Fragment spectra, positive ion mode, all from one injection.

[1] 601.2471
mz=115.0210; y=9.7; assignment=C5H7OS+ / mz=122.0710; y=100.0; assignment=C6H8N3+ / mz=145.0857; y=8.4; assignment=C7H13O3+ / mz=149.0731; y=9.3 / mz=149.0835; y=8.9 / mz=167.0929; y=13.6; assignment=C7H11N4O+ / mz=253.1115; y=10.8; assignment=C11H17N4OS+ / mz=261.1263; y=12.3 / mz=270.1382; y=9.6; assignment=C11H20N5OS+ / mz=321.1477; y=8.5 / mz=358.1355; y=8.6 / mz=412.1461; y=11.3 / mz=429.1725; y=11.0 / mz=442.2111; y=13.1; assignment=C19H32N5O5S+
Ion formula probably C25H41N6O7S2+. It comes off at 291 s.

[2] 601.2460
mz=115.0210; y=11.7; assignment=C5H7OS+ / mz=122.0711; y=100.0; assignment=C6H8N3+ / mz=123.0794; y=9.5; assignment=C8H11O+ / mz=124.0866; y=7.3; assignment=C6H10N3+ / mz=149.0725; y=8.1 / mz=149.0833; y=9.9 / mz=167.0926; y=13.2; assignment=C7H11N4O+ / mz=261.1259; y=14.6 / mz=270.1375; y=8.0 / mz=321.1474; y=9.3 / mz=358.1387; y=8.0 / mz=412.1466; y=10.5 / mz=429.1726; y=9.0 / mz=442.2115; y=15.4; assignment=C19H32N5O5S+
Ion formula probably C25H41N6O7S2+. It comes off at 289 s.

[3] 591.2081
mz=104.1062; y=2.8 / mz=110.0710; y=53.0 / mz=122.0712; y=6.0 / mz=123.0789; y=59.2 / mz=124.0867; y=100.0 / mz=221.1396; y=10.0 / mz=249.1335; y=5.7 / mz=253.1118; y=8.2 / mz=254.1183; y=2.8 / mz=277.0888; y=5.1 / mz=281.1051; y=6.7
By mass alone: 124.0867 C6H10N3+, 110.0710 C5H8N3+. Commonly read as 110.0710 (histidine immonium), though other structures fit. No formula scored well. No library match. It comes off at 305 s.

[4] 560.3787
mz=102.0547; y=26.6; assignment=C4H8NO2+ / mz=104.1067; y=100.0; assignment=C5H14NO+ / mz=122.0714; y=21.0; assignment=C8H10O+• / mz=132.1017; y=29.2; assignment=C6H14NO2+ / mz=190.1225; y=19.3; assignment=C12H16NO+ / mz=226.1444; y=17.2; assignment=C12H20NO3+ / mz=436.3431; y=24.8; assignment=C26H46NO4+ / mz=446.3228; y=21.3 / mz=462.3607; y=26.0 / mz=464.3389; y=15.7 / mz=488.3408; y=19.9 / mz=506.3510; y=26.3 / mz=524.3552; y=48.6; assignment=C29H50NO7+ loss of 2 H2O / mz=542.3651; y=14.9; assignment=C29H52NO8+ loss of H2O
Ion formula probably C29H54NO9+. It comes off at 307 s.

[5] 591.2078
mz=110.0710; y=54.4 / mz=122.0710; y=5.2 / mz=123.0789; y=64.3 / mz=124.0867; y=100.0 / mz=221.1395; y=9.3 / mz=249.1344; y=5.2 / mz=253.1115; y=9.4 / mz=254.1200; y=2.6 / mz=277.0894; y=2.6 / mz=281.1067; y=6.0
By mass alone: 124.0867 C6H10N3+, 122.0710 C6H8N3+, 110.0710 C5H8N3+. Commonly read as 110.0710 (histidine immonium), though other structures fit. Ranked ion formulas (unconfirmed): C22H35N6O11S+ (score 0.10, explains 100%). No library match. It comes off at 316 s.

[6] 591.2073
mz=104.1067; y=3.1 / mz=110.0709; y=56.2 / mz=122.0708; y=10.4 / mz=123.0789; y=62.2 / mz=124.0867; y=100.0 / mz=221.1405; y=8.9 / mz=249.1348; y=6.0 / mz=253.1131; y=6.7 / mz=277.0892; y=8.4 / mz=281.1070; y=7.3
By mass alone: 124.0867 C6H10N3+, 122.0708 C6H8N3+, 110.0709 C5H8N3+. Commonly read as 110.0709 (histidine immonium), though other structures fit. No formula scored well. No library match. It comes off at 293 s.

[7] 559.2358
mz=104.1069; y=9.3; assignment=C5H14NO+ / mz=115.0210; y=8.9; assignment=C5H7OS+ / mz=122.0709; y=100.0; assignment=C6H8N3+ / mz=123.0792; y=8.1 / mz=149.0743; y=27.3; assignment=C5H13N2OS+ / mz=167.0927; y=17.0; assignment=C7H11N4O+ / mz=253.1121; y=12.1; assignment=C11H17N4OS+ / mz=263.0880; y=11.1 / mz=270.1372; y=26.7 / mz=358.1350; y=12.2 / mz=412.1447; y=27.5 / mz=427.1936; y=10.2; assignment=C18H31N6O2S2+ / mz=429.1721; y=35.6; assignment=C17H29N6O3S2+ / mz=541.2228; y=14.0; assignment=C23H37N6O5S2+ loss of H2O
Ion C23H39N6O6S2+, likely [M+H]+ of C23H38N6O6S2; structure open. It comes off at 280 s.
Ranked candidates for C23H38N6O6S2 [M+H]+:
- CC(=C(CCO)SSCCNC(=O)CCNC(=O)C(O)C(C)(C)CO)N(C=O)Cc1cnc(C)nc1N (in silico), p=10%
- other, p=90%

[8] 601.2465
mz=104.1062; y=8.7; assignment=C5H14NO+ / mz=115.0211; y=10.8; assignment=C5H7OS+ / mz=122.0710; y=100.0; assignment=C6H8N3+ / mz=123.0782; y=8.6 / mz=124.0862; y=8.0; assignment=C6H10N3+ / mz=145.0850; y=8.1; assignment=C7H13O3+ / mz=149.0811; y=8.2 / mz=167.0924; y=16.8; assignment=C7H11N4O+ / mz=253.1129; y=9.2 / mz=261.1265; y=21.0 / mz=321.1473; y=11.9 / mz=358.1345; y=8.2 / mz=412.1483; y=9.1 / mz=442.2118; y=19.6; assignment=C19H32N5O5S+
Ion formula probably C25H41N6O7S2+. It comes off at 300 s.

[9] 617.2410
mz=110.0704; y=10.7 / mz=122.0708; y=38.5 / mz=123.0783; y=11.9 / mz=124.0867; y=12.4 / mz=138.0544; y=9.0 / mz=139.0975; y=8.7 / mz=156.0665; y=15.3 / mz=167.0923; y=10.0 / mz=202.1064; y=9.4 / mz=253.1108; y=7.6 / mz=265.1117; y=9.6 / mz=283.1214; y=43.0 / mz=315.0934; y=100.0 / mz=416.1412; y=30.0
By mass alone: 139.0975 C6H11N4+, 124.0867 C6H10N3+, 122.0708 C6H8N3+, 110.0704 C5H8N3+. No formula scored well. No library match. It comes off at 271 s.

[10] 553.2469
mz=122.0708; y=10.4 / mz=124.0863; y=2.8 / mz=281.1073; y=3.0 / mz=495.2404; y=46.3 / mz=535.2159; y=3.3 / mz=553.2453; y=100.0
By mass alone: 124.0863 C6H10N3+, 122.0708 C6H8N3+. No formula scored well. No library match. It comes off at 297 s.

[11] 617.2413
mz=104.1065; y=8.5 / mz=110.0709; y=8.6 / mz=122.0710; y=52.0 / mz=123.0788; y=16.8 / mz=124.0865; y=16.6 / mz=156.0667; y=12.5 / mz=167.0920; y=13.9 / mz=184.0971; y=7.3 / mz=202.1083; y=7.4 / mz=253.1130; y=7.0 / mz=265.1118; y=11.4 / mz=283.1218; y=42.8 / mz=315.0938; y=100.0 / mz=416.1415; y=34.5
By mass alone: 124.0865 C6H10N3+, 122.0710 C6H8N3+, 110.0709 C5H8N3+, 104.1065 C5H14NO+. No formula scored well. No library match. It comes off at 281 s.

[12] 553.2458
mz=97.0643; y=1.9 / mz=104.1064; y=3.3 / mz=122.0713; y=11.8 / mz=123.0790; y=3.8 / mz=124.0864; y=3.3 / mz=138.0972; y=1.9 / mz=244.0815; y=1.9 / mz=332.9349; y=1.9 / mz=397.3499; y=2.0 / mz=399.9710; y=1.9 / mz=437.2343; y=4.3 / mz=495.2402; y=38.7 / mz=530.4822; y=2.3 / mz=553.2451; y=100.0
By mass alone: 124.0864 C6H10N3+, 104.1064 C5H14NO+. No formula scored well. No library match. It comes off at 308 s.

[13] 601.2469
mz=104.1068; y=8.1; assignment=C5H14NO+ / mz=115.0210; y=11.0; assignment=C5H7OS+ / mz=122.0711; y=100.0; assignment=C6H8N3+ / mz=123.0791; y=8.8 / mz=149.0831; y=9.1 / mz=167.0924; y=15.0; assignment=C7H11N4O+ / mz=253.1111; y=8.7 / mz=261.1264; y=19.3 / mz=281.1064; y=7.5 / mz=321.1473; y=10.4 / mz=358.1351; y=10.8 / mz=412.1468; y=9.8 / mz=442.2105; y=16.8 / mz=601.2391; y=10.1; assignment=C25H41N6O7S2+ (precursor)
Ion formula probably C25H41N6O7S2+. It comes off at 335 s.

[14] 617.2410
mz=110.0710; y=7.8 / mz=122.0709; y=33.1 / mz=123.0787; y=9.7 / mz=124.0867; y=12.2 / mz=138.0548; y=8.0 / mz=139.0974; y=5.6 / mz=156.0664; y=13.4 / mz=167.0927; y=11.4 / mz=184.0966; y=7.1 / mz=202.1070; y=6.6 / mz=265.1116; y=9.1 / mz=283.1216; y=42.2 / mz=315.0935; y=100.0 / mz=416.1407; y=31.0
By mass alone: 139.0974 C6H11N4+, 138.0548 C7H8NO2+, 124.0867 C6H10N3+, 122.0709 C6H8N3+, 110.0710 C5H8N3+. No formula scored well. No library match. It comes off at 272 s.

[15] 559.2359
mz=115.0209; y=8.2; assignment=C5H7OS+ / mz=122.0711; y=100.0; assignment=C6H8N3+ / mz=123.0790; y=8.6 / mz=149.0737; y=37.2; assignment=C5H13N2OS+ / mz=167.0924; y=14.0; assignment=C7H11N4O+ / mz=253.1102; y=11.5 / mz=263.0865; y=15.7 / mz=270.1374; y=33.1 / mz=281.1060; y=10.4 / mz=358.1361; y=8.4 / mz=412.1465; y=28.2; assignment=C17H26N5O3S2+ / mz=429.1723; y=50.7; assignment=C17H29N6O3S2+ / mz=541.2164; y=14.1 / mz=559.2339; y=48.0; assignment=C23H39N6O6S2+ (precursor)
Ion C23H39N6O6S2+, likely [M+H]+ of C23H38N6O6S2; structure open. It comes off at 261 s.
Ranked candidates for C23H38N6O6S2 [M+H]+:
- CC(=C(CCO)SSCCNC(=O)CCNC(=O)C(O)C(C)(C)CO)N(C=O)Cc1cnc(C)nc1N (in silico), p=10%
- other, p=90%

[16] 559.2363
mz=115.0209; y=9.9; assignment=C5H7OS+ / mz=122.0710; y=100.0; assignment=C6H8N3+ / mz=123.0790; y=8.2 / mz=149.0735; y=29.1; assignment=C5H13N2OS+ / mz=167.0924; y=15.3; assignment=C7H11N4O+ / mz=253.1113; y=9.1 / mz=263.0884; y=10.9 / mz=270.1380; y=30.5; assignment=C11H20N5OS+ / mz=281.1064; y=9.0 / mz=358.1355; y=12.2 / mz=412.1464; y=32.7; assignment=C17H26N5O3S2+ / mz=429.1730; y=43.5; assignment=C17H29N6O3S2+ / mz=541.2237; y=9.4; assignment=C23H37N6O5S2+ loss of H2O / mz=559.2303; y=26.3; assignment=C23H39N6O6S2+ (precursor)
Ion C23H39N6O6S2+, likely [M+H]+ of C23H38N6O6S2; structure open. It comes off at 290 s.
Ranked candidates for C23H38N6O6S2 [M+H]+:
- CC(=C(CCO)SSCCNC(=O)CCNC(=O)C(O)C(C)(C)CO)N(C=O)Cc1cnc(C)nc1N (in silico), p=10%
- other, p=90%

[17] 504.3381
mz=87.0437; y=18.9; assignment=C4H7O2+ / mz=89.0594; y=74.5; assignment=C4H9O2+ / mz=103.0387; y=100.0; assignment=C4H7O3+ / mz=103.0747; y=9.6; assignment=C5H11O2+ / mz=104.1068; y=64.5 / mz=110.0713; y=10.9 / mz=122.0711; y=25.4 / mz=123.0792; y=12.2 / mz=124.0865; y=15.3 / mz=131.0697; y=7.6; assignment=C6H11O3+ / mz=132.1018; y=19.4 / mz=133.0859; y=45.3; assignment=C6H13O3+ / mz=177.1114; y=6.8; assignment=C8H17O4+ / mz=178.0863; y=15.7; assignment=C10H12NO2+
Ion formula probably C22H50NO11+. Class: Organooxygen compounds. It comes off at 330 s.

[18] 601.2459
mz=104.1070; y=7.8; assignment=C5H14NO+ / mz=115.0211; y=11.4; assignment=C5H7OS+ / mz=122.0708; y=100.0; assignment=C6H8N3+ / mz=123.0793; y=12.8 / mz=145.0855; y=9.3; assignment=C7H13O3+ / mz=149.0739; y=8.2; assignment=C5H13N2OS+ / mz=167.0919; y=19.5 / mz=261.1272; y=12.7 / mz=270.1375; y=10.5 / mz=281.1075; y=10.0 / mz=321.1486; y=7.8 / mz=412.1479; y=7.8 / mz=442.2110; y=15.3; assignment=C19H32N5O5S+ / mz=601.2388; y=20.7
Ion formula probably C25H41N6O7S2+. It comes off at 273 s.

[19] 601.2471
mz=115.0212; y=11.9; assignment=C5H7OS+ / mz=122.0711; y=100.0; assignment=C6H8N3+ / mz=123.0792; y=9.6 / mz=149.0827; y=10.4; assignment=C7H9N4+ / mz=167.0928; y=17.3; assignment=C7H11N4O+ / mz=253.1117; y=6.7; assignment=C11H17N4OS+ / mz=261.1267; y=19.8 / mz=281.1071; y=10.0 / mz=315.0946; y=7.0 / mz=321.1475; y=11.6 / mz=358.1365; y=9.9 / mz=412.1456; y=11.5 / mz=442.2116; y=17.3; assignment=C19H32N5O5S+ / mz=601.2418; y=13.3; assignment=C25H41N6O7S2+ (precursor)
Ion formula probably C25H41N6O7S2+. It comes off at 314 s.

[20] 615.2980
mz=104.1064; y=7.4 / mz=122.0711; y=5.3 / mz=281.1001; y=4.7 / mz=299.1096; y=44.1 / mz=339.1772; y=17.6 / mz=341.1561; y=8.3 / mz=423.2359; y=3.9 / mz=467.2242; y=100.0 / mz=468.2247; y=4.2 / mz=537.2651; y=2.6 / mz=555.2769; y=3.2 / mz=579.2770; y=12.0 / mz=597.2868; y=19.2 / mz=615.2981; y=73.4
Neutral losses: H2O to 597.2868, 2 H2O to 579.2770. By mass alone: 122.0711 C6H8N3+, 104.1064 C5H14NO+. Ranked ion formulas (unconfirmed): C26H43N6O11+ (score 0.09, explains 97%). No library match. It comes off at 337 s.

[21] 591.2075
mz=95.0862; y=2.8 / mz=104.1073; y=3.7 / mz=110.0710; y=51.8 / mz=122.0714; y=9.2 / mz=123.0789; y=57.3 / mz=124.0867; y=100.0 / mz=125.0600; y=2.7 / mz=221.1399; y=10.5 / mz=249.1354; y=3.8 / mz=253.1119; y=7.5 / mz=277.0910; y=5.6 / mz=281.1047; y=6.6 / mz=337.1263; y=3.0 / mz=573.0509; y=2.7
By mass alone: 124.0867 C6H10N3+, 110.0710 C5H8N3+. Commonly read as 110.0710 (histidine immonium), though other structures fit. No formula scored well. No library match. It comes off at 296 s.

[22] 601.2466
mz=104.1065; y=9.8; assignment=C5H14NO+ / mz=115.0212; y=9.8; assignment=C5H7OS+ / mz=122.0711; y=100.0; assignment=C6H8N3+ / mz=123.0788; y=9.5 / mz=124.0867; y=8.7; assignment=C6H10N3+ / mz=167.0927; y=13.1; assignment=C7H11N4O+ / mz=253.1107; y=6.8 / mz=261.1265; y=15.7 / mz=281.1064; y=8.9 / mz=321.1471; y=9.0 / mz=358.1349; y=8.8 / mz=382.1884; y=7.4 / mz=412.1480; y=7.2 / mz=442.2119; y=15.6; assignment=C19H32N5O5S+
Ion formula probably C25H41N6O7S2+. It comes off at 324 s.

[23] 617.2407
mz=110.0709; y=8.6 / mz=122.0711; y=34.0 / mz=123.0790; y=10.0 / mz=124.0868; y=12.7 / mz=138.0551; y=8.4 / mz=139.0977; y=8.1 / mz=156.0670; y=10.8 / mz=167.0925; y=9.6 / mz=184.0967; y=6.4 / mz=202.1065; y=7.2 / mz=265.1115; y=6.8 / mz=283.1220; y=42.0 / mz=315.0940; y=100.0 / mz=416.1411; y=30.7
By mass alone: 138.0551 C7H8NO2+, 124.0868 C6H10N3+, 122.0711 C6H8N3+, 110.0709 C5H8N3+. No formula scored well. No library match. It comes off at 279 s.

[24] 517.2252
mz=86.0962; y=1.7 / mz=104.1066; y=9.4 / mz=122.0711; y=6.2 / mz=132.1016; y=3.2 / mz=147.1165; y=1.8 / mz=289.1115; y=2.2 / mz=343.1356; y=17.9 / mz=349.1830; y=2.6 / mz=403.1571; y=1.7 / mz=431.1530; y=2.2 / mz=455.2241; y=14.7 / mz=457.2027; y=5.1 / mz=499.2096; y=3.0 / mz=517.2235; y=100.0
Neutral losses: C2H4O2 to 457.2027. By mass alone: 147.1165 C11H15+, 132.1016 C6H14NO2+, 122.0711 C6H8N3+, 104.1066 C5H14NO+, 86.0962 C5H12N+. Commonly read as 104.1066 (choline), though other structures fit. No formula scored well. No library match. It comes off at 286 s.

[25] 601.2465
mz=115.0214; y=8.8; assignment=C5H7OS+ / mz=122.0711; y=100.0; assignment=C6H8N3+ / mz=123.0790; y=7.2 / mz=124.0872; y=6.0; assignment=C6H10N3+ / mz=145.0857; y=8.4; assignment=C7H13O3+ / mz=167.0930; y=13.6; assignment=C7H11N4O+ / mz=253.1116; y=6.3; assignment=C11H17N4OS+ / mz=261.1265; y=16.5 / mz=281.1075; y=6.4 / mz=321.1467; y=12.5 / mz=358.1344; y=9.1 / mz=412.1446; y=7.2 / mz=442.2117; y=14.1; assignment=C19H32N5O5S+ / mz=601.2387; y=12.1
Ion formula probably C25H41N6O7S2+. It comes off at 325 s.

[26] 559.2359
mz=115.0211; y=11.1; assignment=C5H7OS+ / mz=122.0709; y=100.0; assignment=C6H8N3+ / mz=123.0790; y=10.8; assignment=C6H9N3+• / mz=149.0736; y=28.4; assignment=C5H13N2OS+ / mz=167.0924; y=17.8; assignment=C7H11N4O+ / mz=253.1100; y=13.3 / mz=270.1378; y=31.7 / mz=281.1043; y=10.8 / mz=358.1373; y=12.9 / mz=412.1449; y=34.3 / mz=427.1932; y=12.2; assignment=C18H31N6O2S2+ / mz=429.1729; y=46.5; assignment=C17H29N6O3S2+ / mz=541.2208; y=14.6 / mz=559.2320; y=44.7; assignment=C23H39N6O6S2+ (precursor)
Ion C23H39N6O6S2+, likely [M+H]+ of C23H38N6O6S2; structure open. It comes off at 281 s.
Ranked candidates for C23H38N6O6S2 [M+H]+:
- CC(=C(CCO)SSCCNC(=O)CCNC(=O)C(O)C(C)(C)CO)N(C=O)Cc1cnc(C)nc1N (in silico), p=10%
- other, p=90%

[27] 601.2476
mz=104.1065; y=9.9; assignment=C5H14NO+ / mz=115.0208; y=9.1; assignment=C5H7OS+ / mz=122.0709; y=100.0; assignment=C6H8N3+ / mz=123.0794; y=9.2; assignment=C8H11O+ / mz=145.0858; y=6.6; assignment=C7H13O3+ / mz=149.0831; y=10.0; assignment=C9H11NO+• / mz=167.0924; y=13.4; assignment=C7H11N4O+ / mz=253.1114; y=9.4; assignment=C11H17N4OS+ / mz=261.1270; y=18.1 / mz=281.1065; y=7.3 / mz=321.1472; y=12.3 / mz=358.1371; y=7.4 / mz=412.1471; y=8.3 / mz=442.2105; y=17.7
Ion formula probably C25H41N6O7S2+. It comes off at 302 s.

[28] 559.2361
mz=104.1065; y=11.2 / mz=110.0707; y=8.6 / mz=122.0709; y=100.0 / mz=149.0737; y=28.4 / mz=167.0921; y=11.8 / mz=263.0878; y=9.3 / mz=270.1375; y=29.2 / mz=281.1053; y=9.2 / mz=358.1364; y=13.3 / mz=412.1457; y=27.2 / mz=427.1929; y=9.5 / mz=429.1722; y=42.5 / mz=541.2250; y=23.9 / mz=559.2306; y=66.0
Neutral losses: H2O to 541.2250. By mass alone: 122.0709 C6H8N3+, 110.0707 C5H8N3+, 104.1065 C5H14NO+. No formula scored well. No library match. It comes off at 269 s.

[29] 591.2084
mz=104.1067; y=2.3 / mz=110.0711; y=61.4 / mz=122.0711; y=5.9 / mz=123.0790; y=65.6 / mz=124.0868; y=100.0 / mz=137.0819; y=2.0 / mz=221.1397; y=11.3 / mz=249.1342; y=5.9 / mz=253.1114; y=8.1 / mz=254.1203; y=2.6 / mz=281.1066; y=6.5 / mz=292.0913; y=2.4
By mass alone: 124.0868 C6H10N3+, 122.0711 C6H8N3+, 110.0711 C5H8N3+. Commonly read as 110.0711 (histidine immonium), though other structures fit. Ranked ion formulas (unconfirmed): C22H35N6O11S+ (score 0.11, explains 98%). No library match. It comes off at 315 s.

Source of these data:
Organism: Ostreopsis
Mass spectrometer: LTQ Orbitrap Elite
Extract: PPL solid phase extraction at pH 8
Material: culture supernatant
Method: high m/z range
Project: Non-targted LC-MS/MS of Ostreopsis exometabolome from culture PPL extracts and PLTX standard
